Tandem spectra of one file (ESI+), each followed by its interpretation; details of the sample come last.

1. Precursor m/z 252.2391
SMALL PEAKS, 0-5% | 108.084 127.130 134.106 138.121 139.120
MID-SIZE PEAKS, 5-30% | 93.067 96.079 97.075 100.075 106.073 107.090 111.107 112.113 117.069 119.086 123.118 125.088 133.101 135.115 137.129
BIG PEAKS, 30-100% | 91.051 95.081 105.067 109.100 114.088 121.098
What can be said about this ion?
Unknown. RT 12.5 min.

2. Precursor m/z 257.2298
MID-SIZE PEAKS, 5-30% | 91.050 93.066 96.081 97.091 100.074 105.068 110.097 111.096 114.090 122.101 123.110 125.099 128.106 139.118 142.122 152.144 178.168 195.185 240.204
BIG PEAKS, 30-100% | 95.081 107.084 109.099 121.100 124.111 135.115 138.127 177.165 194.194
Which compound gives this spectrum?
No confident match or formula. RT 12.7 min.

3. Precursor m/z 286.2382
MID-SIZE PEAKS, 5-30% | 93.066 97.081 99.075 100.072 111.087 114.089 [C6H12NO+] 117.069 [C9H9+] 125.097 128.105 [C7H14NO+] 137.131 [C10H17+] 139.113 147.116 [C11H15+] 151.134 235.204 251.199 [C16H27O2+] 252.229 268.227 [C16H30NO2+] 270.238
BIG PEAKS, 30-100% | 91.049 95.081 105.068 [C8H9+] 107.085 [C8H11+] 109.100 [C8H13+] 119.086 [C9H11+] 121.100 [C9H13+] 123.114 133.101 [C10H13+] 135.116 [C10H15+]
What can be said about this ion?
Best ion formula, uncertain: C16H32NO3+. RT 12.8 min.

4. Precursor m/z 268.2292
SMALL PEAKS, 0-5% | 92.053 127.109 142.120
MID-SIZE PEAKS, 5-30% | 93.066 96.083 97.080 98.108 99.077 100.081 103.055 [C8H7+] 106.070 108.084 111.080 [C7H11O+] 114.092 [C6H12NO+] 119.086 [C9H11+] 123.104 125.099 126.089 133.099 [C10H13+] 137.124 147.110 161.139
BIG PEAKS, 30-100% | 91.051 95.081 105.069 [C8H9+] 107.084 [C8H11+] 109.099 [C8H13+] 121.100 [C9H13+]
Which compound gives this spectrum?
Best ion formula, uncertain: C16H30NO2+. RT 12.8 min.

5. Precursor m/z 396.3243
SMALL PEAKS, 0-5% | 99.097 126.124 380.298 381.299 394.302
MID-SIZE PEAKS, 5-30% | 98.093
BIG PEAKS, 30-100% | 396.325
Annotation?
Best ion formula, uncertain: C27H42NO+. This scan alone may not settle the call. RT 12.8 min.

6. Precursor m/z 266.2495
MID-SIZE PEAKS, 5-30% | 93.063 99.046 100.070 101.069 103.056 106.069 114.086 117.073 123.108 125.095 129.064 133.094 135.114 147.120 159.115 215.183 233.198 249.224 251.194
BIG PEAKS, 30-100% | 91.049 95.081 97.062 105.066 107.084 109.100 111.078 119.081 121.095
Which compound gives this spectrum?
Composition C17H32NO+; not identified further. Some main peaks are unassigned, so the spectrum may be mixed. RT 13.1 min.

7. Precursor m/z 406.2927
SMALL PEAKS, 0-5% | 109.098 372.255 [C23H34NO3+]
MID-SIZE PEAKS, 5-30% | 105.070 [C8H9+] 107.085 [C8H11+] 119.085 [C9H11+] 307.241 [C23H31+] 317.228 [C24H29+] 325.249 [C23H33O+] 336.240 352.261 [C24H34NO+] 354.249 370.273 [C24H36NO2+] 371.262 388.280 [C24H38NO3+] 389.270 [C24H37O4+] 390.268
BIG PEAKS, 30-100% | 335.235 [C24H31O+] 353.247 [C24H33O2+] 406.291 [C24H40NO4+ (precursor)]
What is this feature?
[M+H]+ of C24H39NO4; a weak lead is CC(CCC(N)=O)C1CCC2C3C(O)CC4CC(O)CCC4(C)C3CC(=O)C12C or something close to it. Class: Steroids and steroid derivatives. RT 13.1 min.
Candidates, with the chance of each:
CC(CCC(N)=O)C1CCC2C3C(O)CC4CC(O)CCC4(C)C3CC(=O)C12C as [M+H]+: 0.41
3,12-Diketocholanic acid, CC(CCC(=O)O)C1CCC2C3CCC4CC(=O)CCC4(C)C3CC(=O)C12C as [M+NH4]+: 0.12
CC(CCC(=O)O)C1CCC2C3C(O)CC4CC(N)CCC4(C)C3CC(=O)C12C as [M+H]+: 0.04
something else: 0.43

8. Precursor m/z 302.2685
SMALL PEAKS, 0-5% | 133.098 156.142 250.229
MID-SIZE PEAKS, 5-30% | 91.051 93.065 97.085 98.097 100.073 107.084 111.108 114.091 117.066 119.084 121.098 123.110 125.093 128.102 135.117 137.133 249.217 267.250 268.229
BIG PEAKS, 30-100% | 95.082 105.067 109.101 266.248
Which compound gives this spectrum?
Ion C17H36NO3+, likely [M+H]+ of C17H35NO3; structure open. Some main peaks are unassigned, so the spectrum may be mixed. RT 13.2 min.

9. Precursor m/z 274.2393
MID-SIZE PEAKS, 5-30% | 91.050 93.066 96.085 98.096 99.077 100.073 108.088 110.102 112.113 114.092 119.084 [C9H11+] 125.100 126.097 133.100 [C10H13+] 135.115 [C10H15+] 137.127 139.113 142.120 147.116 [C11H15+] 151.110
BIG PEAKS, 30-100% | 95.082 97.096 105.068 [C8H9+] 107.084 [C8H11+] 109.100 [C8H13+] 111.110 121.100 [C9H13+] 123.116 [C9H15+]
Annotation?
Ion C15H32NO3+, likely [M+NH4]+ of C15H28O3; structure open. RT 13.3 min.

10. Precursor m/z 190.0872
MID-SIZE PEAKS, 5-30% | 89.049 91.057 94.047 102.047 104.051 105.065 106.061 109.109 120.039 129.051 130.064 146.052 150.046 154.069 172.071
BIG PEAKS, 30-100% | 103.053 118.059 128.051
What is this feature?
Ion C11H12NO2+, likely [M+H]+ of C11H11NO2; structure open. RT 13.3 min.

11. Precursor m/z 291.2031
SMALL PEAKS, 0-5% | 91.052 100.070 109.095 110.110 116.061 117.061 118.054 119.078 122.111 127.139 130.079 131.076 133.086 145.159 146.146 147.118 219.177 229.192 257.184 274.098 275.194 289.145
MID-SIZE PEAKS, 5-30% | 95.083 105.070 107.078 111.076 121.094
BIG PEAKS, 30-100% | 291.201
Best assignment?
Low-mass fragments fit 145.159 C9H21O+. RT 13.6 min.

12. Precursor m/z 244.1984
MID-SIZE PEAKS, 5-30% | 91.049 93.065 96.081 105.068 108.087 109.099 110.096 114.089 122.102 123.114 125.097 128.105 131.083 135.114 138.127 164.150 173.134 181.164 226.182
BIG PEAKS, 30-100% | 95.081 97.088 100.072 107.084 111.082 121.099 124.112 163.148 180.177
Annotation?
No annotation. RT 13.7 min.

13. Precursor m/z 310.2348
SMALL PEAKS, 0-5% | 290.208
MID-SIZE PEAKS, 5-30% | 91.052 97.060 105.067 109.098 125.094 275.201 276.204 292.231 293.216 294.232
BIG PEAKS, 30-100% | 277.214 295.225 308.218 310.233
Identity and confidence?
Candidate ion formulas, none certain: C18H32NO3+ 0.16. RT 14.0 min.

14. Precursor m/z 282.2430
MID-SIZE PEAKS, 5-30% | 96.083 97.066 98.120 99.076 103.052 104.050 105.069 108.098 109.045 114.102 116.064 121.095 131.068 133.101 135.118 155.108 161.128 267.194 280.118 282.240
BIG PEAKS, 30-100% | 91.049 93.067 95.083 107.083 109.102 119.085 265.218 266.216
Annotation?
Best ion formula, uncertain: C17H32NO2+. Some main peaks are unassigned, so the spectrum may be mixed. RT 14.0 min.

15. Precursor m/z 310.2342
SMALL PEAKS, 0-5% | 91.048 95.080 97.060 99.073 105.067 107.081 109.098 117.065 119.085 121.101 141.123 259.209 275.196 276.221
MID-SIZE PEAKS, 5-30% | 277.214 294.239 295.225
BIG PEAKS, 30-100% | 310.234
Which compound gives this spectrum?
Best ion formula, uncertain: C16H33NNaO3+. Another ion of the same compound would help confirm this. RT 14.1 min.

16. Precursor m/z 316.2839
MID-SIZE PEAKS, 5-30% | 91.046 93.077 96.082 97.067 100.071 105.069 [C8H9+] 106.071 107.092 111.113 113.096 [C7H13O+] 117.062 123.118 [C9H15+] 131.082 133.111 137.135 165.122 261.222 262.229 264.247 265.212 278.244 279.235 281.264 298.258
BIG PEAKS, 30-100% | 95.081 109.100 [C8H13+] 263.236 [C18H31O+] 280.264 [C18H34NO+]
Identity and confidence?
Best ion formula, uncertain: C18H38NO3+. RT 14.7 min.

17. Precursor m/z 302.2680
MID-SIZE PEAKS, 5-30% | 91.050 93.065 96.085 97.069 111.105 119.082 125.101 128.107 [C7H14NO+] 133.102 135.115 [C10H15+] 137.123 139.112 [C9H15O+] 142.118 147.116 [C11H15+] 149.132 [C11H17+] 163.147 [C12H19+] 255.250 267.231 [C17H31O2+]
BIG PEAKS, 30-100% | 95.081 100.075 [C5H10NO+] 105.068 [C8H9+] 107.083 [C8H11+] 109.101 [C8H13+] 114.089 121.100 [C9H13+] 123.114 254.248 [C16H32NO+] 266.245 [C17H32NO+]
Which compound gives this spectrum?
Best ion formula, uncertain: C17H36NO3+. RT 14.8 min.

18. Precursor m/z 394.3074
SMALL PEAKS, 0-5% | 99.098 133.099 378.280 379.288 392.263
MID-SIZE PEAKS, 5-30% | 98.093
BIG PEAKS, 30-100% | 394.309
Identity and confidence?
Ion C27H40NO+, likely [M+H]+ of C27H39NO; structure open. RT 14.9 min.

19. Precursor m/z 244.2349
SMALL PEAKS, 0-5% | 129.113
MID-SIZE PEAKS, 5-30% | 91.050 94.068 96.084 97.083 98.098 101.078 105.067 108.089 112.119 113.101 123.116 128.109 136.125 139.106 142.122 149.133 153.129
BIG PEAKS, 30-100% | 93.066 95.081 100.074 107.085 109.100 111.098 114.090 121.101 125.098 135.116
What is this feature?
No annotation. RT 15.0 min.

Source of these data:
Source: Bacteria (unidentified marine isolate)
Instrument: micrOTOF-Q II
Medium: A1 liquid medium
Method: C18 reverse phase, ESI positive, micrOTOF-Q II
Insecticidal activity class: C
Material: bacterial culture extract
Extract: ethyl acetate
Data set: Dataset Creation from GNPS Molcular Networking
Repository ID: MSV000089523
